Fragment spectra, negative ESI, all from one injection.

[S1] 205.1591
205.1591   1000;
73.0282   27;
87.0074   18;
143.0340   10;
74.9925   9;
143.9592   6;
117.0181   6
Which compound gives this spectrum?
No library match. No formula scored well. tR 13.2 min. Collision energy 35.

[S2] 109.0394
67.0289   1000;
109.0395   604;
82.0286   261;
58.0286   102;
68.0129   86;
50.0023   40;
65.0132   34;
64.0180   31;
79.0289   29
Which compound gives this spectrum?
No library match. No formula scored well. Mass differences fit HCN to 82.0286, C2H2O to 67.0289. Fragments with one fitting formula: 82.0286 C4H4NO-, 68.0129 C3H2NO-, 67.0289 C3H3N2-. tR 13.2 min. Collision energy 35.

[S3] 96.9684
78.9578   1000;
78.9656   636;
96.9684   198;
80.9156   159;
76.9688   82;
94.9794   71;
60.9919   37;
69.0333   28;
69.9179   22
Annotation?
Likely inorganic or metal-containing ion. tR 13.2 min. Collision energy 35.

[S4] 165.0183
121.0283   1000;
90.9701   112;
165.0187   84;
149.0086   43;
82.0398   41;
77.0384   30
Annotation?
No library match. Ranked ion formulas (unconfirmed): C8H5O4- 0.88. The first would be C8H6O4 as [M-H]-. Mass differences fit CO2 to 121.0283. tR 13.2 min. Collision energy 35.

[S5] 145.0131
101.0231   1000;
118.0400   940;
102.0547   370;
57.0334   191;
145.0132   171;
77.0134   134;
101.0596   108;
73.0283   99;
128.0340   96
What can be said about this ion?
Ion formula probably C5H5O5-. This scan alone may not settle the call. tR 13.2 min. Collision energy 35.

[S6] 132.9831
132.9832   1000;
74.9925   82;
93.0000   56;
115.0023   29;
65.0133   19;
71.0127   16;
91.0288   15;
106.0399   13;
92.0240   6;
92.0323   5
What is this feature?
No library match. No formula scored well. Fragments with one fitting formula: 71.0127 C3H3O2-. tR 13.2 min. Collision energy 35.

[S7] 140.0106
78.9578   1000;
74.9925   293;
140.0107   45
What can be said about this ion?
Likely inorganic or metal-containing ion. tR 13.2 min. Collision energy 35.

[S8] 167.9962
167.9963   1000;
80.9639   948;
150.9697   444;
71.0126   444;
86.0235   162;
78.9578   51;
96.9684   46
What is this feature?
[M-H]- of C3H7NO5S, probably cysteic acid, NC(CS(=O)(=O)O)C(=O)O. Likely class: Carboxylic acids and derivatives. tR 13.3 min. Collision energy 35.
Fragment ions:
- m/z 71.0126 C3H3O2- (H3NO3S lost)
- m/z 80.9639 HO3S- (C3H5NO2 lost)
- m/z 86.0235 C3H4NO2- (H2O3S lost)
- m/z 150.9697 C3H3O5S- (NH3 lost)
- m/z 167.9963 C3H6NO5S- precursor
Possible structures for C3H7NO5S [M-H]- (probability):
- 80% cysteic acid, NC(CS(=O)(=O)O)C(=O)O
- 20% something else

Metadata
Acquired on: Q Exactive
Study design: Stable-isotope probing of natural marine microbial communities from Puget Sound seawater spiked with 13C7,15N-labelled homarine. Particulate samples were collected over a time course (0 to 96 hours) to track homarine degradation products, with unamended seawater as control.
Material: marine particulate matter on filter
Treatment: 13C7,15N-labelled homarine
Dose: 90 nM
Setting: Puget Sound seawater, 8 m depth, summer
Latitude and longitude as deposited: 48.15 N, 123.01 W
Method: HILIC negative mode DDA
Time: 96 hours
Study: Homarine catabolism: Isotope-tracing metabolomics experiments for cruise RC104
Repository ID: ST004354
